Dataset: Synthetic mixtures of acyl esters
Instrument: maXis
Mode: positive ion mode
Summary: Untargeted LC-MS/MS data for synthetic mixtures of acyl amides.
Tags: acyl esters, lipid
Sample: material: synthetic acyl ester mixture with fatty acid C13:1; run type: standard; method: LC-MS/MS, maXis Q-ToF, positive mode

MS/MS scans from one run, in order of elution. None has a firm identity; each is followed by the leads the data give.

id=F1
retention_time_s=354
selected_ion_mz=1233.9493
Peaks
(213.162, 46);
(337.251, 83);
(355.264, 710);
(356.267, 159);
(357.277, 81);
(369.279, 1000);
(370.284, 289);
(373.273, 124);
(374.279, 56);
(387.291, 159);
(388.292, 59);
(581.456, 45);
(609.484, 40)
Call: Ion C76H129O12+, likely [2M+H]+ of C38H64O6; structure open. Likely class: Steroids and steroid derivatives. This ion alone may not settle the call.
Annotated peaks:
- m/z 373.273 C24H37O3+
- m/z 369.279 C25H37O2+
- m/z 357.277 C24H37O2+
- m/z 355.264 C24H35O2+
- m/z 337.251 C24H33O+

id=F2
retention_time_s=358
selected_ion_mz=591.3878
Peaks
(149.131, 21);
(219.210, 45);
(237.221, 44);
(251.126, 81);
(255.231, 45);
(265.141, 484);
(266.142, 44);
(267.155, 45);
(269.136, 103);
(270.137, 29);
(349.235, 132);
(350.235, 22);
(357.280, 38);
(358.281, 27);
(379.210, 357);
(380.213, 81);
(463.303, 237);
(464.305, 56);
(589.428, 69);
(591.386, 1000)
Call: Ion C32H56NaO8+, likely [M+Na]+ of C32H56O8; structure open. A better scan would help confirm this.
Annotated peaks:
- m/z 591.386 C32H56NaO8+ (precursor)
- m/z 379.210 C21H31O6+
- m/z 349.235 C19H34NaO4+
- m/z 269.136 C12H22NaO5+
- m/z 267.155 C13H24NaO4+
- m/z 265.141 C13H22NaO4+
- m/z 255.231 C16H31O2+
- m/z 251.126 C12H20NaO4+
- m/z 237.221 C16H29O+
- m/z 219.210 C16H27+

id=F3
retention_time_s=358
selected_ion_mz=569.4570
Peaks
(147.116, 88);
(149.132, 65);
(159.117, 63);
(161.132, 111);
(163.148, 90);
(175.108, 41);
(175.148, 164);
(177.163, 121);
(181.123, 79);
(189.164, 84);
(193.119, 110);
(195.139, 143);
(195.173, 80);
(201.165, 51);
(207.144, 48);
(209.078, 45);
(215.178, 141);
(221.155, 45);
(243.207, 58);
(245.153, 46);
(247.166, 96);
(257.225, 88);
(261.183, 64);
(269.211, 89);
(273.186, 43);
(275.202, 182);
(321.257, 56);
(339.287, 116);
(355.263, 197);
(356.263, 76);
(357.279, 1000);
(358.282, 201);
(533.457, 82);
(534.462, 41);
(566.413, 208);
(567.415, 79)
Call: Tentative composition C37H61O4+.
Annotated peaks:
- m/z 357.279 C24H37O2+
- m/z 355.263 C24H35O2+
- m/z 321.257 C24H33+
- m/z 269.211 C16H29O3+
- m/z 257.225 C19H29+
- m/z 245.153 C16H21O2+
- m/z 215.178 C16H23+
- m/z 195.173 C13H23O+
- m/z 189.164 C14H21+
- m/z 181.123 C11H17O2+
- m/z 177.163 C13H21+
- m/z 175.148 C13H19+
- m/z 163.148 C12H19+
- m/z 161.132 C12H17+
- m/z 159.117 C12H15+
- m/z 149.132 C11H17+
- m/z 147.116 C11H15+

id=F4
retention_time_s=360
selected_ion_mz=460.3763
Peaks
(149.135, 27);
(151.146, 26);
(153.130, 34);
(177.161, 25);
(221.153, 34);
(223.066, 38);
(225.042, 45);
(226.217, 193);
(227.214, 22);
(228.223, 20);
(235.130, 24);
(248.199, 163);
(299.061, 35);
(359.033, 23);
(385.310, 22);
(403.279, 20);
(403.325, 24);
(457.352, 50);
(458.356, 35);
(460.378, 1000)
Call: Tentative composition C27H51NNaO3+. This ion alone may not settle the call.

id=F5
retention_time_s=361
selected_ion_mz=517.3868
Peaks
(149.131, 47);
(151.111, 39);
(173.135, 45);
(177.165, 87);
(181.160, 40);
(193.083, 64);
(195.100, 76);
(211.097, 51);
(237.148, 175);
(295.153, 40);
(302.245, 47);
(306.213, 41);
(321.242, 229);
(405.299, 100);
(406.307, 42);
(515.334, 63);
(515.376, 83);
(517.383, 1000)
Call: Ion C30H54NaO5+, likely [M+Na]+ of C30H54O5; structure open. This ion alone may not settle the call.
Annotated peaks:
- m/z 406.307 C25H42O4+•
- m/z 405.299 C25H41O4+
- m/z 321.242 C20H33O3+
- m/z 237.148 C14H21O3+
- m/z 195.100 C9H16NaO3+
- m/z 193.083 C9H14NaO3+
- m/z 151.111 C10H15O+

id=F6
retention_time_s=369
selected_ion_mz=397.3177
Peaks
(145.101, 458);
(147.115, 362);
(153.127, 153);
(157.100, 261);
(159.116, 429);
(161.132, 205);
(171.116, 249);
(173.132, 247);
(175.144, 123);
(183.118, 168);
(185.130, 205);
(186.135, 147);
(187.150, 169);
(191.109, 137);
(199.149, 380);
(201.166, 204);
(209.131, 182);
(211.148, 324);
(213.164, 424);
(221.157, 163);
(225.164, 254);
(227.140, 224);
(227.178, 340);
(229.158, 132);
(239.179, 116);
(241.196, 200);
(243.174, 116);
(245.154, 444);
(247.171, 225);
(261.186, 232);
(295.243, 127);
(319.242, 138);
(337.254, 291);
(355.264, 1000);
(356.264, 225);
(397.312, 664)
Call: Low-mass fragments fit 173.132 C13H17+, 171.116 C13H15+, 161.132 C12H17+, 159.116 C12H15+, 153.127 C10H17O+, 145.101 C11H13+.

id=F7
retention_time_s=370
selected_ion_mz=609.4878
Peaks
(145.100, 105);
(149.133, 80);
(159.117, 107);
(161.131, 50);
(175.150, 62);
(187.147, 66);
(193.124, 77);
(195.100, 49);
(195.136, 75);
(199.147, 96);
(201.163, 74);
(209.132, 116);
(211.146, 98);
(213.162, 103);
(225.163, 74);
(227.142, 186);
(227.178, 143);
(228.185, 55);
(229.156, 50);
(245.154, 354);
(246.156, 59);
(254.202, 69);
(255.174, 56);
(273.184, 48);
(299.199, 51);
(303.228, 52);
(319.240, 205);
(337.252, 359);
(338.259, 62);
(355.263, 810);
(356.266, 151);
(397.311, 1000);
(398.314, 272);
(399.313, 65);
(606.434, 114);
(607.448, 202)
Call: Composition C40H65O4+; not identified further.

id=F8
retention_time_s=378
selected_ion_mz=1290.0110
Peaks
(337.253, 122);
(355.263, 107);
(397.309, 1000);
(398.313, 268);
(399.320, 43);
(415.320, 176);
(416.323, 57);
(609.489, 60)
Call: Likely CCCCCCC=CCCCCCCCC(=O)OC1CCC2(C)C(C1)CC(O)C1C2CC(O)C2(C)C(C(C)CCC(=O)O)CCC12 or a close isomer (C40H68O6, [2M+H]+). This ion alone may not settle the call.
Annotated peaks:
- m/z 415.320 C27H43O3+
- m/z 397.309 C27H41O2+
- m/z 355.263 C24H35O2+

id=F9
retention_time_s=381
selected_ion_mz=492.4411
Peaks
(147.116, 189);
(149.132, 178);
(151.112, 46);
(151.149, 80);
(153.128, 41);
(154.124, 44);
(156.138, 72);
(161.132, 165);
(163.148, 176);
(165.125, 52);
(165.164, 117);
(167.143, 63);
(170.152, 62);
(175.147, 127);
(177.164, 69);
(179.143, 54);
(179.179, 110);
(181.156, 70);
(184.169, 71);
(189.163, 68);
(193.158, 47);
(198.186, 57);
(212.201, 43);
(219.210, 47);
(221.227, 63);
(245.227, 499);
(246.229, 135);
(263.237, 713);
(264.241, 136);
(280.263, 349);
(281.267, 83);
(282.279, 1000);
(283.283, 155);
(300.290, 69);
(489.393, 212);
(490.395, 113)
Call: Tentative composition C31H58NO3+.
Annotated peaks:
- m/z 300.290 C18H38NO2+
- m/z 282.279 C18H36NO+
- m/z 280.263 C18H34NO+
- m/z 263.237 C18H31O+
- m/z 221.227 C16H29+
- m/z 219.210 C16H27+
- m/z 212.201 C13H26NO+
- m/z 193.158 C13H21O+
- m/z 189.163 C14H21+
- m/z 184.169 C11H22NO+
- m/z 179.179 C13H23+
- m/z 179.143 C12H19O+
- m/z 177.164 C13H21+
- m/z 175.147 C13H19+
- m/z 167.143 C11H19O+
- m/z 165.164 C12H21+
- m/z 163.148 C12H19+
- m/z 161.132 C12H17+
- m/z 156.138 C9H18NO+
- m/z 151.149 C11H19+
- m/z 151.112 C10H15O+
- m/z 149.132 C11H17+
- m/z 147.116 C11H15+

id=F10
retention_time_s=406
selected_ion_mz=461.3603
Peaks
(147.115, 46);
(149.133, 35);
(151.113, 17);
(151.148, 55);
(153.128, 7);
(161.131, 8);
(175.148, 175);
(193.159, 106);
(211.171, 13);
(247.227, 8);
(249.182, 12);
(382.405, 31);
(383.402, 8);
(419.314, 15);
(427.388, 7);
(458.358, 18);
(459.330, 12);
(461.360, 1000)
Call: Tentative composition C27H50NaO4+. A better scan would help confirm this.
Annotated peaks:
- m/z 461.360 C27H50NaO4+ (precursor)
- m/z 249.182 C14H26NaO2+
- m/z 247.227 C14H31O3+
- m/z 175.148 C13H19+
- m/z 151.148 C11H19+
- m/z 149.133 C11H17+

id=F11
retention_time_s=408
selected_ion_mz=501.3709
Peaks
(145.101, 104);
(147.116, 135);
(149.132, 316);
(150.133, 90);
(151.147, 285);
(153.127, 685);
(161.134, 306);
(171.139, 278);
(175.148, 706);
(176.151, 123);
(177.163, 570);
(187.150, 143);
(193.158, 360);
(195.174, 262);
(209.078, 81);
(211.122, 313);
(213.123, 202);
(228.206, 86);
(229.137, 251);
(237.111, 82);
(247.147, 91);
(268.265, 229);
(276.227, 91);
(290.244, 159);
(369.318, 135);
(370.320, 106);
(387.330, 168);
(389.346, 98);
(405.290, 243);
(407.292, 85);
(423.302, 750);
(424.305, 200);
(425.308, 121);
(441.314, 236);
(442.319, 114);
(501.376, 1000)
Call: Low-mass fragments fit 153.127 C10H17O+, 147.116 C11H15+, 145.101 C11H13+.

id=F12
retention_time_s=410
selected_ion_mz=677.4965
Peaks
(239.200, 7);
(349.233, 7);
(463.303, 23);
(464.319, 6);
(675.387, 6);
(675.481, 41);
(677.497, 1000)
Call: Formula candidates: C38H70NaO8+ 0.52. The first would be C38H70O8 as [M+Na]+. If C38H70NaO8+: assigned ions: 463.303 C25H44NaO6+, 349.233 C19H34NaO4+, 239.200 C15H27O2+.

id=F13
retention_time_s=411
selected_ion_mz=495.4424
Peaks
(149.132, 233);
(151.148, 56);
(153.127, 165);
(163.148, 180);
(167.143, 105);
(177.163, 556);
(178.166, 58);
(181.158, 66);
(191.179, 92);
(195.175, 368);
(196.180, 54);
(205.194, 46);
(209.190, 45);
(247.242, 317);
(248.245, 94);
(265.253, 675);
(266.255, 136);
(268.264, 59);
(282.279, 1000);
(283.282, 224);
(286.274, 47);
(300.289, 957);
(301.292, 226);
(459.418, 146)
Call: Tentative composition C31H59O4+. A better scan would help confirm this.
Annotated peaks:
- m/z 459.418 C31H55O2+ loss of 2 H2O
- m/z 265.253 C18H33O+
- m/z 247.242 C18H31+
- m/z 209.190 C14H25O+
- m/z 205.194 C15H25+
- m/z 195.175 C13H23O+
- m/z 191.179 C14H23+
- m/z 181.158 C12H21O+
- m/z 177.163 C13H21+
- m/z 167.143 C11H19O+
- m/z 163.148 C12H19+
- m/z 153.127 C10H17O+
- m/z 151.148 C11H19+
- m/z 149.132 C11H17+

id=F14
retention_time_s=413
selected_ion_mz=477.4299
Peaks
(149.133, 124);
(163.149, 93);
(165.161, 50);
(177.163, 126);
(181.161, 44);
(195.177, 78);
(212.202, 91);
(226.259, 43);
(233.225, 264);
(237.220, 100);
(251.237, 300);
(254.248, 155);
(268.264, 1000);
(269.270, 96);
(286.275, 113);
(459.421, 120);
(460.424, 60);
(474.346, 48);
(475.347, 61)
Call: Tentative composition C31H57O3+. Much of the strong signal is not assigned to this ion.

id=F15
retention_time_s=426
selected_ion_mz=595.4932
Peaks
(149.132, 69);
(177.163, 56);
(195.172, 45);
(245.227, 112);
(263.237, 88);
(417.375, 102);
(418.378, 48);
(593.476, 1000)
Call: Tentative composition C36H67O6+.
